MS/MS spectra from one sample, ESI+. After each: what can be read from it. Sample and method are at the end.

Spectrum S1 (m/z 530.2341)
strong (>30%): 530.235 [precursor]
weak (<5%): 75.936 98.976 144.872 189.237 272.821 427.191 [C29H23N4+ (loss of C7H5N)] 438.182 452.188 [C30H22N5+ (loss of C6H6)] 453.194 [C30H23N5+•]
Result: Best ion formula, uncertain: C36H28N5+. Estimated probability 0.51. Retention time: 479 s. CE 35.
Chance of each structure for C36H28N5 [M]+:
- 2-N,3-N,7-N,5-tetraphenylphenazin-5-ium-2,3,7-triamine, c1ccc(Nc2ccc3nc4cc(Nc5ccccc5)c(Nc5ccccc5)cc4[n+](-c4ccccc4)c3c2)cc1 0.60
- something else 0.40

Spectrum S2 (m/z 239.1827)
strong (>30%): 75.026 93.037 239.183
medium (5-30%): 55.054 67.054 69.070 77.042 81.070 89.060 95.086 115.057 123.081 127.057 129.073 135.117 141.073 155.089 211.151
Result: By mass alone: 135.117 C10H15+, 95.086 C7H11+, 81.070 C6H9+, 69.070 C5H9+, 67.054 C5H7+, 55.054 C4H7+. Retention time: 480 s. CE 35.

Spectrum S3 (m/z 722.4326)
strong (>30%): 101.061 [C5H9O2+] 111.045 [C6H7O2+] 129.056 201.114 [C13H15NO+•] 215.130 [C14H17NO+•] 415.237 543.286 615.344
medium (5-30%): 83.050 [C5H7O+] 147.067 183.104 [C13H13N+•] 184.075 [C12H10NO+] 287.188 [C18H25NO2+•] 329.164 343.178 401.221 433.248 487.296
Result: Best ion formula, uncertain: C35H64NO14+. Estimated probability 0.54. Retention time: 482 s. CE 35.

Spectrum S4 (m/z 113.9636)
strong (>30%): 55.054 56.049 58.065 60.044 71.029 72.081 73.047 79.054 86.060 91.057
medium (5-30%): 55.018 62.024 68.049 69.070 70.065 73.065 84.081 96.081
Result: No annotation. Retention time: 498 s. CE 35.

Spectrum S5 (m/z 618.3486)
strong (>30%): 111.044 [C6H7O2+] 129.055 [C6H9O3+] 183.102 [C10H15O3+] 201.112 [C10H17O4+] 401.218 [C20H33O8+] 601.323 [C30H49O12+ (loss of NH3)]
medium (5-30%): 83.049 [C5H7O+] 101.060 [C5H9O2+] 147.065 [C6H11O4+] 255.159 [C14H23O4+] 329.160 [C16H25O7+] 383.207 [C20H31O7+] 529.265 [C26H41O11+ (loss of C4H11NO)] 618.349 [precursor]
weak (<5%): 583.313 [C30H47O11+ (loss of H2O + NH3)]
Result: [M+NH4]+ of C30H48O12, probably (AA-BD)3 cyclic, O=C1CCCCC(=O)OCCCCOC(=O)CCCCC(=O)OCCCCOC(=O)CCCCC(=O)OCCCCO1. Estimated probability 0.81. Retention time: 512 s. CE 35.
Chance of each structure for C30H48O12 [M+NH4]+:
- (AA-BD)3 cyclic, O=C1CCCCC(=O)OCCCCOC(=O)CCCCC(=O)OCCCCOC(=O)CCCCC(=O)OCCCCO1 0.81
- something else 0.19

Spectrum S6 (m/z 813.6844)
strong (>30%): 184.074 [C5H15NO4P+]
medium (5-30%): 125.000 [C2H6O4P+] 813.687 [precursor]
Result: C47H94N2O6P+; most likely C47H93N2O6P as [M+H]+. No structure assigned. Likely class: Sphingolipids. Estimated probability 0.86. Retention time: 514 s. CE 35.

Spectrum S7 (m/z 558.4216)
strong (>30%): 89.060 [C4H9O2+] 133.086 [C6H13O3+] 541.396 [C27H57O10+ (loss of NH3)] 558.422 [precursor]
medium (5-30%): 85.101 [C6H13+] 87.044 [C4H7O2+] 88.897 117.091 [C6H13O2+] 177.112 [C8H17O4+] 215.201 [C13H27O2+] 221.138 [C10H21O5+] 259.227 [C15H31O3+] 327.203 337.816 415.255 484.589
weak (<5%): 96.907 150.999
Result: [M+NH4]+ of C27H56O10; best candidate, uncertain: CCCCCCCCCOCCOCCOCCOCCOCCOCCOCCOCCOCCO. Estimated probability 0.52. Retention time: 517 s. CE 35.
Chance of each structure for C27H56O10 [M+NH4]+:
- CCCCCCCCCOCCOCCOCCOCCOCCOCCOCCOCCOCCO 0.52
- something else 0.48

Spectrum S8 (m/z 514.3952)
strong (>30%): 89.059 [C4H9O2+] 133.086 [C6H13O3+] 497.369 [C25H53O9+ (loss of NH3)] 514.395 [precursor]
medium (5-30%): 71.085 [C5H11+] 73.065 [C4H9O+] 85.101 [C6H13+] 117.091 [C6H13O2+] 177.112 [C8H17O4+] 215.200 [C13H27O2+] 221.138 [C10H21O5+] 259.227 [C15H31O3+] 283.176 [C12H27O7+] 371.228 [C16H35O9+ (loss of C9H21N)]
Result: [M+NH4]+ of C25H52O9; best candidate, uncertain: CCCCCCCCCOCCOCCOCCOCCOCCOCCOCCOCCO. Estimated probability 0.52. Retention time: 518 s. CE 35.
Chance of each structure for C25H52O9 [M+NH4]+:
- CCCCCCCCCOCCOCCOCCOCCOCCOCCOCCOCCO 0.52
- something else 0.48

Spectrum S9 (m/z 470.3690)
strong (>30%): 89.060 [C4H9O2+] 133.086 [C6H13O3+] 327.202 [C14H31O8+ (loss of C9H21N)] 453.343 [C23H49O8+ (loss of NH3)]
medium (5-30%): 71.085 [C5H11+] 85.101 [C6H13+] 117.091 [C6H13O2+] 177.112 [C8H17O4+] 215.201 [C13H27O2+] 221.139 [C10H21O5+] 259.227 470.371 [precursor]
Result: [M+NH4]+ of C23H48O8; best candidate, uncertain: CCCCCCCCCOCCOCCOCCOCCOCCOCCOCCO. Estimated probability 0.51. Retention time: 519 s. CE 35.
Chance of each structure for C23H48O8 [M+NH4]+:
- CCCCCCCCCOCCOCCOCCOCCOCCOCCOCCO 0.51
- something else 0.49

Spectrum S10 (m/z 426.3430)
strong (>30%): 89.060 [C4H9O2+] 133.086 [C6H13O3+] 283.175 [C12H27O7+ (loss of C9H21N)] 409.316 [C21H45O7+ (loss of NH3)]
medium (5-30%): 71.085 [C5H11+] 85.101 [C6H13+] 127.148 [C9H19+] 177.112 [C8H17O4+] 192.961 215.201 [C13H27O2+] 215.977 259.227
weak (<5%): 321.264 [C17H37O5+ (loss of C4H11NO2)]
Result: [M+NH4]+ of C21H44O7; best candidate, uncertain: CCCCCCCCCOCCOCCOCCOCCOCCOCCO. Estimated probability 0.63. Retention time: 519 s. CE 35.
Chance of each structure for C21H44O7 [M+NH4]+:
- CCCCCCCCCOCCOCCOCCOCCOCCOCCO 0.63
- something else 0.37

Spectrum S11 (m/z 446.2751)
strong (>30%): 215.128 [C11H19O4+] 429.249 [C22H37O8+ (loss of NH3)]
medium (5-30%): 69.070 [C5H9+] 101.060 [C5H9O2+] 111.044 [C6H7O2+] 129.055 [C6H9O3+]
weak (<5%): 147.066 [C6H11O4+] 197.118 [C11H17O3+] 301.202 [C16H29O5+ (loss of C6H11NO3)]
Result: Tentatively CC1(C)COC(=O)CCCCC(=O)OCC(C)(C)COC(=O)CCCCC(=O)OC1 or a related isomer (C22H36O8, [M+NH4]+). Estimated probability 0.51. Retention time: 520 s. CE 35.
Chance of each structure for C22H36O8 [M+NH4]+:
- CC1(C)COC(=O)CCCCC(=O)OCC(C)(C)COC(=O)CCCCC(=O)OC1 0.39
- something else 0.61

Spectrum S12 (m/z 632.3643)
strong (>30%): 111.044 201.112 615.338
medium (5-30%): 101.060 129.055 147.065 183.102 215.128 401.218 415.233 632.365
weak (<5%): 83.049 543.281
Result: Mass differences fit NH3 to 615.338. Tentative formulas, best first: C31H54NO12+ (score 0.89, explains 98%). The first would be C31H50O12 as [M+NH4]+. Under C31H54NO12+: peaks explained: 615.338 C31H51O12+, 543.281 C27H43O11+, 415.233 C21H35O8+, 401.218 C20H33O8+, 215.128 C11H19O4+, 201.112 C10H17O4+, 183.102 C10H15O3+, 147.065 C6H11O4+, 129.055 C6H9O3+, 111.044 C6H7O2+, 101.060 C5H9O2+, 83.049 C5H7O+. Retention time: 530 s. CE 35.

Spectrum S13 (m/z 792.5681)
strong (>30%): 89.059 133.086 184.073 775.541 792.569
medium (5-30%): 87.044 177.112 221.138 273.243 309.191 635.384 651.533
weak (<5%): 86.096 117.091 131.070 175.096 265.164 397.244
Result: Mass differences fit NH3 to 775.541. By mass alone: 133.086 C6H13O3+, 131.070 C6H11O3+, 117.091 C6H13O2+, 89.059 C4H9O2+, 87.044 C4H7O2+, 86.096 C5H12N+. Retention time: 531 s. CE 35.

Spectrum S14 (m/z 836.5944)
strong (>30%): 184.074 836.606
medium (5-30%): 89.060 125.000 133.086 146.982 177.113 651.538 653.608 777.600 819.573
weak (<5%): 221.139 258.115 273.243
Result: By mass alone: 133.086 C6H13O3+, 89.060 C4H9O2+. Retention time: 531 s. CE 35.

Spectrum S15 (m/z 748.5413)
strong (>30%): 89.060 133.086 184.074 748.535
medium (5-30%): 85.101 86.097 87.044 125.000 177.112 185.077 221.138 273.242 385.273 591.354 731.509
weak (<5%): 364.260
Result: By mass alone: 133.086 C6H13O3+, 89.060 C4H9O2+, 87.044 C4H7O2+, 86.097 C5H12N+, 85.101 C6H13+. Retention time: 532 s. CE 35.

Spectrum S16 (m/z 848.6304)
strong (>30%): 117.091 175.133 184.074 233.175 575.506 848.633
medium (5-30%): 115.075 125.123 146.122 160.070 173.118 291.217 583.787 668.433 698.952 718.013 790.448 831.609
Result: By mass alone: 173.118 C9H17O3+, 117.091 C6H13O2+, 115.075 C6H11O2+. Retention time: 534 s. CE 35.

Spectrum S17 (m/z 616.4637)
strong (>30%): 89.060 [C4H9O2+] 133.086 [C6H13O3+] 599.438 [C30H63O11+ (loss of NH3)] 616.464 [precursor]
medium (5-30%): 85.101 [C6H13+] 87.044 [C4H7O2+] 117.091 [C6H13O2+] 177.112 [C8H17O4+] 221.139 [C10H21O5+] 229.217 [C14H29O2+] 265.164 [C12H25O6+] 273.243 [C16H33O3+] 283.175 [C12H27O7+] 309.192 [C14H29O7+] 459.282 599.490
weak (<5%): 327.253 [C19H35O4+] 452.759
Result: Tentatively CCCCCCCCCCOCCOCCOCCOCCOCCOCCOCCOCCOCCOCCO or a related isomer (C30H62O11, [M+NH4]+). Likely class: Organooxygen compounds. Estimated probability 0.55. Retention time: 536 s. CE 35.
Chance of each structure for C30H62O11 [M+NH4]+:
- CCCCCCCCCCOCCOCCOCCOCCOCCOCCOCCOCCOCCOCCO 0.55
- something else 0.45

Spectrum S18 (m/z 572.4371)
strong (>30%): 89.060 [C4H9O2+] 133.086 [C6H13O3+] 177.112 [C8H17O4+] 555.411 [C28H59O10+ (loss of NH3)] 572.438 [precursor]
medium (5-30%): 85.101 [C6H13+] 117.091 [C6H13O2+] 184.073 221.139 [C10H21O5+] 229.217 [C14H29O2+] 273.243 [C16H33O3+] 327.203 371.228 [C16H35O9+] 415.255 [C18H39O10+ (loss of C10H23N)]
weak (<5%): 83.086 [C6H11+] 330.990 511.385 [C26H55O9+ (loss of C2H7NO)]
Result: Tentatively CCCCCCCCCCOCCOCCOCCOCCOCCOCCOCCOCCOCCO or a related isomer (C28H58O10, [M+NH4]+). Estimated probability 0.55. Retention time: 537 s. CE 35.
Chance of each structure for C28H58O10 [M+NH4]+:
- CCCCCCCCCCOCCOCCOCCOCCOCCOCCOCCOCCOCCO 0.55
- CC(C)CCCCCCCOCCOCCOCCOCCOCCOCCOCCOCCOCCO 0.04
- something else 0.41

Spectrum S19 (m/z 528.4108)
strong (>30%): 89.060 [C4H9O2+] 133.086 [C6H13O3+] 371.228 [C16H35O9+ (loss of C10H23N)] 511.385 [C26H55O9+ (loss of NH3)] 528.411 [precursor]
medium (5-30%): 71.085 [C5H11+] 85.101 [C6H13+] 87.044 [C4H7O2+] 117.091 [C6H13O2+] 177.112 [C8H17O4+] 221.138 [C10H21O5+] 229.216 [C14H29O2+] 273.243 [C16H33O3+] 283.175 [C12H27O7+] 387.290
Result: Tentatively CCCCCCCCCCOCCOCCOCCOCCOCCOCCOCCOCCO or a related isomer (C26H54O9, [M+NH4]+). Estimated probability 0.52. Retention time: 538 s. CE 35.
Chance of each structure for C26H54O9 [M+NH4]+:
- CCCCCCCCCCOCCOCCOCCOCCOCCOCCOCCOCCO 0.43
- CC(C)CCCCCCCOCCOCCOCCOCCOCCOCCOCCOCCO 0.04
- something else 0.53

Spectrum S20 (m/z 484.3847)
strong (>30%): 89.060 [C4H9O2+] 133.086 [C6H13O3+] 327.202 [C14H31O8+ (loss of C10H23N)] 467.358 [C24H51O8+ (loss of NH3)]
medium (5-30%): 71.085 [C5H11+] 85.101 [C6H13+] 117.091 [C6H13O2+] 177.112 [C8H17O4+] 221.139 [C10H21O5+] 229.217 [C14H29O2+] 273.243 283.175 [C12H27O7+] 484.385 [precursor]
weak (<5%): 87.044 [C4H7O2+] 240.215
Result: Tentatively CCCCCCCCCCOCCOCCOCCOCCOCCOCCOCCO or a related isomer (C24H50O8, [M+NH4]+). Estimated probability 0.53. Retention time: 540 s. CE 35.
Chance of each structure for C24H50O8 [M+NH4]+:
- CCCCCCCCCCOCCOCCOCCOCCOCCOCCOCCO 0.38
- something else 0.62

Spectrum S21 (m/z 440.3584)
strong (>30%): 89.060 [C4H9O2+] 133.086 [C6H13O3+] 283.175 [C12H27O7+ (loss of C10H23N)] 423.332 [C22H47O7+ (loss of NH3)]
medium (5-30%): 71.085 [C5H11+] 85.101 [C6H13+] 177.112 [C8H17O4+] 229.216 [C14H29O2+] 273.242 440.359 [precursor]
Result: Tentatively CCCCCCCCCCOCCOCCOCCOCCOCCOCCO or a related isomer (C22H46O7, [M+NH4]+). Likely class: Organooxygen compounds. Estimated probability 0.51. Retention time: 542 s. CE 35.
Chance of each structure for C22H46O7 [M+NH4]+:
- CCCCCCCCCCOCCOCCOCCOCCOCCOCCO 0.27
- CC(C)CCCCCCCOCCOCCOCCOCCOCCOCCO 0.06
- something else 0.67

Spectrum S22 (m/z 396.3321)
strong (>30%): 89.060 [C4H9O2+] 133.086 [C6H13O3+] 239.149 [C10H23O6+ (loss of C10H23N)] 379.306 [C20H43O6+ (loss of NH3)]
medium (5-30%): 71.085 [C5H11+] 85.101 [C6H13+] 151.096 [C6H15O4+] 177.112 [C8H17O4+] 229.216
weak (<5%): 273.243
Result: Tentatively 2-[2-[2-[2-(2-decoxyethoxy)ethoxy]ethoxy]ethoxy]ethanol, CCCCCCCCCCOCCOCCOCCOCCOCCO or a related isomer (C20H42O6, [M+NH4]+). Likely class: Organooxygen compounds. Estimated probability 0.52. Retention time: 543 s. CE 35.
Chance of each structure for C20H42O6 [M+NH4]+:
- 2-[2-[2-[2-(2-decoxyethoxy)ethoxy]ethoxy]ethoxy]ethanol, CCCCCCCCCCOCCOCCOCCOCCOCCO 0.32
- CCCCC(C)CCCCOCCOCCOCCOCCOCCO 0.06
- CCCCCCC(C)CCOCCOCCOCCOCCOCCO 0.05
- CC(C)CCCCCCCOCCOCCOCCOCCOCCO 0.04
- CCCCCC(C)CCCOCCOCCOCCOCCOCCO 0.04
- something else 0.49

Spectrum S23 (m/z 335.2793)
strong (>30%): 89.060 133.086 195.123 [C8H19O5+ (loss of C10H20)]
medium (5-30%): 71.085 [C5H11+] 75.026 81.070 [C6H9+] 85.101 [C6H13+] 93.037 95.085 [C7H11+] 151.097 [C6H15O4+ (loss of C12H24O)] 177.112 335.278 [precursor]
weak (<5%): 107.070 [C4H11O3+] 109.101 [C8H13+]
Result: Tentatively 2-[2-[2-(2-decoxyethoxy)ethoxy]ethoxy]ethanol, CCCCCCCCCCOCCOCCOCCOCCO or a related isomer (C18H38O5, [M+H]+). Estimated probability 0.66. Retention time: 544 s. CE 35.
Chance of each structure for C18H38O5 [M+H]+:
- 2-[2-[2-(2-decoxyethoxy)ethoxy]ethoxy]ethanol, CCCCCCCCCCOCCOCCOCCOCCO 0.66
- something else 0.34

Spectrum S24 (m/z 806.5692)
strong (>30%): 184.074 [C5H15NO4P+] 806.569 [precursor]
medium (5-30%): 125.000 [C2H6O4P+]
Result: C46H81NO8P+; most likely C46H80NO8P as [M+H]+. No structure assigned. Likely class: Glycerophospholipids. Estimated probability 0.90. Retention time: 563 s. CE 35.

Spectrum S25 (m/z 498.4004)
strong (>30%): 89.060 [C4H9O2+] 133.086 [C6H13O3+] 481.374 [C25H53O8+ (loss of NH3)]
medium (5-30%): 71.085 [C5H11+] 85.101 [C6H13+] 177.112 [C8H17O4+] 243.232 [C15H31O2+] 287.258 327.202 [C14H31O8+ (loss of C11H25N)] 498.401 [precursor]
weak (<5%): 99.117 [C7H15+] 117.091 [C6H13O2+] 221.138 [C10H21O5+]
Result: Tentatively CCCCCCCCCCCOCCOCCOCCOCCOCCOCCOCCO or a related isomer (C25H52O8, [M+NH4]+). Estimated probability 0.54. Retention time: 563 s. CE 35.
Chance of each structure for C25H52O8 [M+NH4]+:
- CCCCCCCCCCCOCCOCCOCCOCCOCCOCCOCCO 0.54
- something else 0.46

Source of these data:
Species: Homo sapiens
Mass spectrometer: Thermo Orbitrap Fusion Lumos Tribrid
Study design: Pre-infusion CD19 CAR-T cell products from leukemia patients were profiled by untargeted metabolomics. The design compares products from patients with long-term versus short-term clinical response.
Run details: clinical group: leukemia; material: pre-infusion CD19 CAR-T cells; method: reversed-phase positive mode; sample source: CAR-T cells; outcome: Long term responders
Study: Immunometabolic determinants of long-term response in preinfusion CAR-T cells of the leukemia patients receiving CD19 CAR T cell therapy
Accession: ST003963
